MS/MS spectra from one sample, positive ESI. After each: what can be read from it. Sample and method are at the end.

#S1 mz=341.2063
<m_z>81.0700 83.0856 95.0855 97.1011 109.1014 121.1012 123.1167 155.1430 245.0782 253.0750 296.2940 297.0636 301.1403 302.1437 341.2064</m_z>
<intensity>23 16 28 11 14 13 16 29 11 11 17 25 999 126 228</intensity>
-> Tentative composition C17H29N2O5+. The call may need more than this one scan. Much of the strong signal is not assigned to this ion. RT 6.4 min.

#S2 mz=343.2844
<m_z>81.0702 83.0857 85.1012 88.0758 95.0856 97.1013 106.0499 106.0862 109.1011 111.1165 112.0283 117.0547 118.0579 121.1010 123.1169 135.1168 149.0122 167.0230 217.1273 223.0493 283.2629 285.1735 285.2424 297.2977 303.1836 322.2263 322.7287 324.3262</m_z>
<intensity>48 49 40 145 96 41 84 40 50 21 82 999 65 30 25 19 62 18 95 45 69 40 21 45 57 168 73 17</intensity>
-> Tentative composition C20H39O4+. RT 6.5 min.
Peak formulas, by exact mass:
  283.2629: C18H35O2+ (C2H4O2 lost)
  117.0547: C5H9O3+
  109.1011: C8H13+
  97.1013: C7H13+
  95.0856: C7H11+
  83.0857: C6H11+
  81.0702: C6H9+

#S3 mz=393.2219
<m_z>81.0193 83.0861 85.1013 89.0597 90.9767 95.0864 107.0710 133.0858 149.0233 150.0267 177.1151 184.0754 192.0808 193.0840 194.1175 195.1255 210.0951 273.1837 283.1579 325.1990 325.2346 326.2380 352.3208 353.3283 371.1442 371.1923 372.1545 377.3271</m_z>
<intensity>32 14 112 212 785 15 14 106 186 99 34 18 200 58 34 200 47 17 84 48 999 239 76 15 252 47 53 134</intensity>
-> Small ions: 89.0597 C4H9O2+, 85.1013 C6H13+. Commonly read as 89.0597 (polyethylene glycol unit), though other structures fit. RT 6.6 min.

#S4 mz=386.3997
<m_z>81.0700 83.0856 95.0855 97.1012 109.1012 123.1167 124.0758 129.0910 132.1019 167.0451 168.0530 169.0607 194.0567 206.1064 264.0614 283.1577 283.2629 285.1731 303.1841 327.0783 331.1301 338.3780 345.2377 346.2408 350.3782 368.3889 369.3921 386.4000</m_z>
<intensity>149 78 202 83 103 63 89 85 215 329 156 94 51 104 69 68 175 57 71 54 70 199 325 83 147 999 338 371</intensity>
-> Tentative composition C24H52NO2+. RT 6.6 min.
Peak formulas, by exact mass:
  386.4000: C24H52NO2+ (precursor)
  368.3889: C24H50NO+ (H2O lost)
  350.3782: C24H48N+ (2 H2O lost)
  338.3780: C23H48N+ (CH4O2 lost)
  132.1019: C6H14NO2+
  129.0910: C7H13O2+
  109.1012: C8H13+
  97.1012: C7H13+
  95.0855: C7H11+
  83.0856: C6H11+
  81.0700: C6H9+

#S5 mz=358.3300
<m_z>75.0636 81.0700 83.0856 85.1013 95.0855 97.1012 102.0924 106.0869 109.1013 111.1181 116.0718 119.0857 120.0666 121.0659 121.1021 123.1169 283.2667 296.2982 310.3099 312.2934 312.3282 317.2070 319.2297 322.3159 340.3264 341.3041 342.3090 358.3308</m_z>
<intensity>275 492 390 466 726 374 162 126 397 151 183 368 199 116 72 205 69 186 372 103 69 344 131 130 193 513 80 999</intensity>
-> Tentative composition C21H44NO3+. RT 6.7 min.
Peak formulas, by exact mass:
  358.3308: C21H44NO3+ (precursor)
  341.3041: C21H41O3+ (NH3 lost)
  310.3099: C20H40NO+ (CH4O2 lost)
  119.0857: C9H11+
  109.1013: C8H13+
  106.0869: C4H12NO2+
  97.1012: C7H13+
  95.0855: C7H11+
  85.1013: C6H13+
  83.0856: C6H11+
  81.0700: C6H9+

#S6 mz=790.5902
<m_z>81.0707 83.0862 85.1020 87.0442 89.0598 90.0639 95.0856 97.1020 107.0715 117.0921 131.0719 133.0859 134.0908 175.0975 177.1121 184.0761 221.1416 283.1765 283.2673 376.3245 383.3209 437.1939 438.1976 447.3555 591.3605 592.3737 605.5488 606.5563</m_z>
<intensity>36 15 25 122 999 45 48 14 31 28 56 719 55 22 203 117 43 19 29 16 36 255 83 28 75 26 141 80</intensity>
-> Small ions: 89.0598 C4H9O2+, 87.0442 C4H7O2+. Commonly read as 89.0598 (polyethylene glycol unit), though other structures fit. RT 6.7 min.

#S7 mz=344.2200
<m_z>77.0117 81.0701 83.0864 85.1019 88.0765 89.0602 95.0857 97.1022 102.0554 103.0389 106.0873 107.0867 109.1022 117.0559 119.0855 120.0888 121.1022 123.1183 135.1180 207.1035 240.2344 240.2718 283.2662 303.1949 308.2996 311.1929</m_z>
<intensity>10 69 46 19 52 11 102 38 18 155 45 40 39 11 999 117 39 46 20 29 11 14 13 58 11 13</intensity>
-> Small ions: 119.0855 C9H11+, 103.0389 C4H7O3+, 95.0857 C7H11+, 88.0765 C4H10NO+, 81.0701 C6H9+. RT 6.7 min.

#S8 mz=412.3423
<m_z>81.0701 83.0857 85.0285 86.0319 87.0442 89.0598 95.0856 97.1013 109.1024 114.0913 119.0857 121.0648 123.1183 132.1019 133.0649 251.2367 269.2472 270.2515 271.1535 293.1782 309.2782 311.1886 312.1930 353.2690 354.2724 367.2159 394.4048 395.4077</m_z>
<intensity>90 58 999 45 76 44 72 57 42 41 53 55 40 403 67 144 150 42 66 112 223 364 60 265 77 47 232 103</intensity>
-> Tentative composition C24H46NO4+. Class: Fatty Acyls. RT 6.7 min.
Peak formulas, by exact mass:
  353.2690: C21H37O4+ (C3H9N lost)
  309.2782: C20H37O2+ (C4H9NO2 lost)
  269.2472: C17H33O2+ (C7H13NO2 lost)
  251.2367: C17H31O+ (C7H15NO3 lost)
  133.0649: C9H9O+
  132.1019: C6H14NO2+
  121.0648: C8H9O+
  119.0857: C9H11+
  114.0913: C6H12NO+
  97.1013: C7H13+
  95.0856: C7H11+
  87.0442: C4H7O2+
  85.0285: C4H5O2+
  83.0857: C6H11+
  81.0701: C6H9+

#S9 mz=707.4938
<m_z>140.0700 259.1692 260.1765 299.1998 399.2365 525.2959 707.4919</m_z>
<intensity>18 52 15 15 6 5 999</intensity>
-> Tentative composition C35H72NaO12+. Another ion of the same compound would help confirm this. RT 6.7 min.
Peak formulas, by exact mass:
  707.4919: C35H72NaO12+ (precursor)
  260.1765: C17H24O2+•
  259.1692: C17H23O2+

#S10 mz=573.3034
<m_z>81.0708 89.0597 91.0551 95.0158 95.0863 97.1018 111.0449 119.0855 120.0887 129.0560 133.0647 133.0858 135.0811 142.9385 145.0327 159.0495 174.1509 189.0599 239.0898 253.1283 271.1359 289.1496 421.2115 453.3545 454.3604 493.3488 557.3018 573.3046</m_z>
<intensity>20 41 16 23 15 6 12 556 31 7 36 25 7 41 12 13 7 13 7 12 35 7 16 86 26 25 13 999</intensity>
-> Small ions: 119.0855 C9H11+, 89.0597 C4H9O2+. RT 6.8 min.

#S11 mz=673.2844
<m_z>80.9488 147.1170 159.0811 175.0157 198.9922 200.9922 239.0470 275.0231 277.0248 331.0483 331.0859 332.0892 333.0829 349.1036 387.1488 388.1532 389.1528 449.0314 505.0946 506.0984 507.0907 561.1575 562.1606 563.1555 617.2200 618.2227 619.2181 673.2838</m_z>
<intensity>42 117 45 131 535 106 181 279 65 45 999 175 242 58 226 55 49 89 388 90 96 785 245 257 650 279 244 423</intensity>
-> Precursor loses C4H8 to 617.2200. Small ions: 147.1170 C11H15+. RT 6.9 min.

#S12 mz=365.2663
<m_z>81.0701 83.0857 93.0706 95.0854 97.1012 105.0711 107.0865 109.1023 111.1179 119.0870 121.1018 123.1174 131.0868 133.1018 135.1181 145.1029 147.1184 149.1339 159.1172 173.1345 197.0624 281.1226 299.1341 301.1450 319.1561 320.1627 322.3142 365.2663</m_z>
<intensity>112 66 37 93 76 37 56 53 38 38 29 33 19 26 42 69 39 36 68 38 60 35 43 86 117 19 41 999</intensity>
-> Small ions: 159.1172 C12H15+, 133.1018 C10H13+, 97.1012 C7H13+, 95.0854 C7H11+, 93.0706 C7H9+, 83.0857 C6H11+, 81.0701 C6H9+. RT 7.1 min.

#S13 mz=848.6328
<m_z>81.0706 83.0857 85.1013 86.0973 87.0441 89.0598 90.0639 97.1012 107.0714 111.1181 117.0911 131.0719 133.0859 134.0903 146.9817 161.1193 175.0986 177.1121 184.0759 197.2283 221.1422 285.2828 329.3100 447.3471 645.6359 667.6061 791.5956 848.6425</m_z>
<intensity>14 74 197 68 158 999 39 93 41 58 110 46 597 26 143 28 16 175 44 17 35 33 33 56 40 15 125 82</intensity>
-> Likely formula C42H86O15 ([M+NH4]+, ion C42H90NO15+). Class: Organooxygen compounds. RT 7.1 min.
Peak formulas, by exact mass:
  447.3471: C28H47O4+
  184.0759: C12H10NO+
  177.1121: C8H17O4+
  133.0859: C6H13O3+
  117.0911: C6H13O2+
  97.1012: C7H13+
  89.0598: C4H9O2+
  87.0441: C4H7O2+
  85.1013: C6H13+
  83.0857: C6H11+
Chance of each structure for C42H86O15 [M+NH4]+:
  CCCCCCCCCCCCCCOCCOCCOCCOCCOCCOCCOCCOCCOCCOCCOCCOCCOCCOCCO: 47%
  not listed: 53%

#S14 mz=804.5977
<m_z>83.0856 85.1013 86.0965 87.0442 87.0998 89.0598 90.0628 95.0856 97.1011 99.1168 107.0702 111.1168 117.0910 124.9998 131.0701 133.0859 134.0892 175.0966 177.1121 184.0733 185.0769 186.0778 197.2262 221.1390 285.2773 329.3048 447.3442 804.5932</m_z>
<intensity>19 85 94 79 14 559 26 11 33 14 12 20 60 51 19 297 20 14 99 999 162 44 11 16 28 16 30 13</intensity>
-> Small ions: 89.0598 C4H9O2+, 87.0442 C4H7O2+, 86.0965 C5H12N+, 85.1013 C6H13+. Commonly read as 89.0598 (polyethylene glycol unit), though other structures fit. RT 7.1 min.

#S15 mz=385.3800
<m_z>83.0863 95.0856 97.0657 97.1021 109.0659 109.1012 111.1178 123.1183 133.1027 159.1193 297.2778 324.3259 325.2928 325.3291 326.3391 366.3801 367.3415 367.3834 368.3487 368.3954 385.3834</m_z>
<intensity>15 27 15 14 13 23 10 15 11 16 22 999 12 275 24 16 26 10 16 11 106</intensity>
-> Likely formula C23H48N2O2 ([M+H]+, ion C23H49N2O2+). RT 7.5 min.
Peak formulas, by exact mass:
  385.3834: C23H49N2O2+ (precursor)
  324.3259: C21H42NO+ (C2H7NO lost)
Chance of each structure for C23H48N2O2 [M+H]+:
  N,N-dimethyl-3-(octadecanoylamino)propan-1-amine oxide, CCCCCCCCCCCCCCCCCC(=O)NCCC[N+](C)(C)[O-]: 49%
  not listed: 51%

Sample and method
Listed for the study as a whole: Homo sapiens, Propionibacterium acnes
Instrument: Q Exactive
Preparation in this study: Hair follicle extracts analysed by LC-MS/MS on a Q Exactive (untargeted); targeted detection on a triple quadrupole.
Study: hair follicles propimycin detection
Accession: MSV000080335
